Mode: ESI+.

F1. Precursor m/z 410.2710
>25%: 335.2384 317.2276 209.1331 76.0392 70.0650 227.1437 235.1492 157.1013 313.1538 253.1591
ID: Losses from the precursor: C2H5NO2 to 335.2384. Small ions: 157.1013 C12H13+, 76.0392 C2H6NO2+, 70.0650 C4H8N+. Often a marker: 70.0650 (proline immonium); isomers are possible. Formula candidates: C26H36NO3+ (95% of fragment height). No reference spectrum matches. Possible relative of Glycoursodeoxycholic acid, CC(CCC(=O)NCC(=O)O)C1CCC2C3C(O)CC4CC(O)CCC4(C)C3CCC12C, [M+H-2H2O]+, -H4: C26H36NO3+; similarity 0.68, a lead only. RT = 6.1 min

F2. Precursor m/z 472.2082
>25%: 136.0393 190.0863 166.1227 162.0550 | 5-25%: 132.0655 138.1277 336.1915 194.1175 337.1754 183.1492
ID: Ion C24H30N3O7+, likely [M+H]+ of C24H29N3O7; structure open. Estimated probability 0.78. RT = 6.6 min

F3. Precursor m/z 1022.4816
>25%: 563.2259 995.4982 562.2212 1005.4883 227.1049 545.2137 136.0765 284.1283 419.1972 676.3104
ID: No formula scored well. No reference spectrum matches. RT = 6.5 min

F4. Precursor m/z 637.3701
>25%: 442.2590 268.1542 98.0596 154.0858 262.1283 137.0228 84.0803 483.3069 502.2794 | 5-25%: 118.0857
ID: Small ions: 84.0803 C5H10N+. Often a marker: 84.0803 (lysine or pipecolate immonium); isomers are possible. Formula candidates: C33H53N2O10+ (86% of fragment height). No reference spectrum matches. RT = 6.3 min

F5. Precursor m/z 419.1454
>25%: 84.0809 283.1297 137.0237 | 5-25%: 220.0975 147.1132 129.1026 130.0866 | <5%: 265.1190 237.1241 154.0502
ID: Tentatively Azotochelin, O=C(NCCCCC(NC(=O)c1cccc(O)c1O)C(=O)O)c1cccc(O)c1O (C20H22N2O8, [M+H]+). Estimated probability 0.68. RT = 5.5 min.
Structure candidates for C20H22N2O8 [M+H]+, most likely first: Azotochelin, O=C(NCCCCC(NC(=O)c1cccc(O)c1O)C(=O)O)c1cccc(O)c1O 0.68; none of these 0.32

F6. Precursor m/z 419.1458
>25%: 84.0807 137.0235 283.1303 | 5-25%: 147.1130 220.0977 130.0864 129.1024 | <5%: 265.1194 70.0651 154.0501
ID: Tentatively Azotochelin, O=C(NCCCCC(NC(=O)c1cccc(O)c1O)C(=O)O)c1cccc(O)c1O (C20H22N2O8, [M+H]+). Estimated probability 0.68. RT = 5.4 min.
Structure candidates for C20H22N2O8 [M+H]+, most likely first: Azotochelin, O=C(NCCCCC(NC(=O)c1cccc(O)c1O)C(=O)O)c1cccc(O)c1O 0.68; none of these 0.32

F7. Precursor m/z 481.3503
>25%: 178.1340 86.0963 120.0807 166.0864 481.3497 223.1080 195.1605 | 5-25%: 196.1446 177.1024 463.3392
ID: Losses from the precursor: H2O to 463.3392. Ion C24H45N6O4+, likely [M+H]+ of C24H44N6O4; structure open. Estimated probability 0.80. RT = 5.7 min

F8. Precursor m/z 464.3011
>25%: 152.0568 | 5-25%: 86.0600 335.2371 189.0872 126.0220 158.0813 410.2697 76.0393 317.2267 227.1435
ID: The ion is C26H42NO6+. Another ion of the same compound would help confirm this. RT = 6.3 min

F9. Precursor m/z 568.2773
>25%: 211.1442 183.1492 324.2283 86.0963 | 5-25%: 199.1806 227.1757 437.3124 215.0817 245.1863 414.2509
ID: Ion C29H38N5O7+, likely [M+H]+ of C29H37N5O7; structure open. Estimated probability 0.78. RT = 6.3 min

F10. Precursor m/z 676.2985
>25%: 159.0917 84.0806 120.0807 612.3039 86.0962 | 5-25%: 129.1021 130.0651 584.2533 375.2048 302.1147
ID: Small ions: 159.0917 C10H11N2+, 129.1021 C6H13N2O+, 120.0807 C8H10N+, 86.0962 C5H12N+, 84.0806 C5H10N+. Often a marker: 159.0917 (tryptophan immonium), 120.0807 (phenylalanine immonium), 86.0962 (leucine or isoleucine immonium); isomers are possible. Formula candidates: C36H46N5O4S2+ (100% of fragment height). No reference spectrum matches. RT = 5.9 min

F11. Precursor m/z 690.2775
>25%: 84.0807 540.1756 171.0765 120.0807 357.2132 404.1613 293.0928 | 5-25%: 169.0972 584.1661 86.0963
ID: Small ions: 171.0765 C7H11N2O3+, 169.0972 C8H13N2O2+, 120.0807 C8H10N+, 86.0963 C5H12N+, 84.0807 C5H10N+. Often a marker: 120.0807 (phenylalanine immonium), 86.0963 (leucine or isoleucine immonium), 84.0807 (lysine or pipecolate immonium); isomers are possible. Formula candidates: C35H40N5O10+ (100% of fragment height). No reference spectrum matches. RT = 5.6 min

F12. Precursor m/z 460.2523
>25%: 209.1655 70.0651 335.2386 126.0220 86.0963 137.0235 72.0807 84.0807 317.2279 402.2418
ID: Ion formula probably C18H34N7O7+. The call may need more than this one scan. Estimated probability 0.60. RT = 6.2 min

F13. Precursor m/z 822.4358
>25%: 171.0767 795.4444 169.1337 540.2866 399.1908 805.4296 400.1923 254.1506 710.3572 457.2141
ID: Small ions: 171.0767 C7H11N2O3+, 169.1337 C9H17N2O+. No formula scored well. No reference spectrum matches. RT = 5.7 min

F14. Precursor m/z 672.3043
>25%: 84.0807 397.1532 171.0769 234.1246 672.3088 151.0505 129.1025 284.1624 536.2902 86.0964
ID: Small ions: 171.0769 C7H11N2O3+, 129.1025 C6H13N2O+, 86.0964 C5H12N+, 84.0807 C5H10N+. Often a marker: 86.0964 (leucine or isoleucine immonium), 84.0807 (lysine or pipecolate immonium); isomers are possible. No formula scored well. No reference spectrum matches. RT = 6.4 min

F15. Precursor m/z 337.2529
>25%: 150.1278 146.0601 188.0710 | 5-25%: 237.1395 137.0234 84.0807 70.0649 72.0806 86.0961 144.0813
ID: Small ions: 86.0961 C5H12N+, 84.0807 C5H10N+, 72.0806 C4H10N+, 70.0649 C4H8N+. No formula scored well. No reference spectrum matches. RT = 6.1 min

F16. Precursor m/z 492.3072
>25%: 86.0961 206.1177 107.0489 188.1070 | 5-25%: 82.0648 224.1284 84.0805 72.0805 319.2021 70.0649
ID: Ion formula probably C26H42N3O6+. Estimated probability 0.51. RT = 6.1 min

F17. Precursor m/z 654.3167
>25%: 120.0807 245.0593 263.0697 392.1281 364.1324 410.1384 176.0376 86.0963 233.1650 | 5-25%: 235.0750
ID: Ion formula probably C33H44N5O9+. A better scan would help confirm this. Estimated probability 0.69. RT = 5.8 min

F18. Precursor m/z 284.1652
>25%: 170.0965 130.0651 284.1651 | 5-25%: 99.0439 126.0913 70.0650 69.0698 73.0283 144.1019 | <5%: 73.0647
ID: The ion is C18H22NO2+. A better scan would help confirm this. Estimated probability 0.94. RT = 5.7 min

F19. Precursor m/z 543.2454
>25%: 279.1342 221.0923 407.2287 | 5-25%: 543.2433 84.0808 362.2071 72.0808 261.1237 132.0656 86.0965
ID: Ion C27H35N4O8+, likely [M+H]+ of C27H34N4O8; structure open. Estimated probability 0.82. RT = 5.9 min

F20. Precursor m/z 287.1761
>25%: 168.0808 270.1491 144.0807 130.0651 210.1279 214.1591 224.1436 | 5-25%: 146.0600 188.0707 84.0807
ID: Losses from the precursor: NH3 to 270.1491. Tentatively CCCCCC1NC(C(=O)O)Cc2c1[nH]c1ccccc21 (C17H22N2O2, [M+H]+). Estimated probability 0.68. RT = 6.0 min.
Structure candidates for C17H22N2O2 [M+H]+, most likely first: CCCCCC1NC(C(=O)O)Cc2c1[nH]c1ccccc21 0.68; none of these 0.32

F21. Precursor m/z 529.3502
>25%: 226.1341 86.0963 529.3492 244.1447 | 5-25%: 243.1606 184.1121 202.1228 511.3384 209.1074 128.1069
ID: Losses from the precursor: H2O to 511.3384. Ion C28H45N6O4+, likely [M+H]+ of C28H44N6O4; structure open. Estimated probability 0.76. RT = 6.3 min

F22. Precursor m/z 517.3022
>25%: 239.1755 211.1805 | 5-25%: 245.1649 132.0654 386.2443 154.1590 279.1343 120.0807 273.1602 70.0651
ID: Small ions: 154.1590 C10H20N+, 132.0654 C5H10NO3+, 120.0807 C8H10N+, 70.0651 C4H8N+. Formula candidates: C27H41N4O6+ (98% of fragment height). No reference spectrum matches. RT = 5.8 min

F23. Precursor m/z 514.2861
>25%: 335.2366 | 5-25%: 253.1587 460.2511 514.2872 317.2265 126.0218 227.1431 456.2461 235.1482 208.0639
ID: Tentatively 7-oxo-taurodeoxycholate, CC(CCC(=O)NCCS(=O)(=O)O)C1CCC2C3C(=O)CC4CC(O)CCC4(C)C3CC(O)C12C (C26H43NO7S, [M+H]+). Estimated probability 0.53. RT = 5.9 min.
Structure candidates for C26H43NO7S [M+H]+, most likely first: 7-oxo-taurodeoxycholate, CC(CCC(=O)NCCS(=O)(=O)O)C1CCC2C3C(=O)CC4CC(O)CCC4(C)C3CC(O)C12C 0.53; none of these 0.47

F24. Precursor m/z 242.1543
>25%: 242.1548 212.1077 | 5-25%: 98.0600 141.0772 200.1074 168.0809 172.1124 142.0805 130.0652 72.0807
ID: Losses from the precursor: C3H6 to 200.1074. Ion formula probably C16H20NO+. Estimated probability 0.63. RT = 5.4 min

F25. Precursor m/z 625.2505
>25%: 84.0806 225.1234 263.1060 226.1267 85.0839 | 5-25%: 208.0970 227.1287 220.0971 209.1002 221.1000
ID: Tentatively Protochelin, O=C(NCCCCNC(=O)C(CCCCNC(=O)c1cccc(O)c1O)NC(=O)c1cccc(O)c1O)c1cccc(O)c1O or a related isomer (C31H36N4O10, [M+H]+). Estimated probability 0.51. RT = 6.4 min.
Structure candidates for C31H36N4O10 [M+H]+, most likely first: Protochelin, O=C(NCCCCNC(=O)C(CCCCNC(=O)c1cccc(O)c1O)NC(=O)c1cccc(O)c1O)c1cccc(O)c1O 0.41; O=C(NCCCCC(NC(=O)c1ccc(O)cc1O)C(=O)NCCCCNC(=O)c1cccc(O)c1O)c1ccc(O)c(O)c1 0.04; none of these 0.55

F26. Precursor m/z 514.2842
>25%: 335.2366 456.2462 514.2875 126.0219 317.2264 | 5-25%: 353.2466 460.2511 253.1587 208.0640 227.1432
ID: Losses from the precursor: 3 H2O to 460.2511. No formula scored well. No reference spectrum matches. RT = 5.8 min

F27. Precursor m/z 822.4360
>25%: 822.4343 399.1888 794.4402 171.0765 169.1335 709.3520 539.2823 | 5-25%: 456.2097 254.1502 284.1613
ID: Losses from the precursor: CO to 794.4402. Small ions: 171.0765 C7H11N2O3+, 169.1335 C9H17N2O+. No formula scored well. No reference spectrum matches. RT = 5.9 min

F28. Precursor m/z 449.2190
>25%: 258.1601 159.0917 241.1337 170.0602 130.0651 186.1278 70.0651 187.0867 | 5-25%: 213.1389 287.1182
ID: Ion formula probably C25H29N4O4+. Estimated probability 0.78. RT = 5.5 min

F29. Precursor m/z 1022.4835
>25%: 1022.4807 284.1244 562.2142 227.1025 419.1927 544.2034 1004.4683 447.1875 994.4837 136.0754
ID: Small ions: 136.0754 C8H10NO+. Often a marker: 136.0754 (tyrosine immonium); isomers are possible. No formula scored well. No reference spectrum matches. RT = 6.4 min

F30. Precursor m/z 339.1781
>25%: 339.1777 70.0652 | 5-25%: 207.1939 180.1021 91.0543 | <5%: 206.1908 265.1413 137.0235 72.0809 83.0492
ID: Small ions: 91.0543 C7H7+, 83.0492 C5H7O+, 72.0809 C4H10N+, 70.0652 C4H8N+. Often a marker: 91.0543 (benzyl or tropylium), 70.0652 (proline immonium); isomers are possible. No formula scored well. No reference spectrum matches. RT = 5.6 min

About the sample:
Sample origin: Burkholderia
Acquired on: Orbitrap ID-X
Method: Orbitrap ID-X LC-MS/MS
Extract: butanol
Medium: 2S4G
Title: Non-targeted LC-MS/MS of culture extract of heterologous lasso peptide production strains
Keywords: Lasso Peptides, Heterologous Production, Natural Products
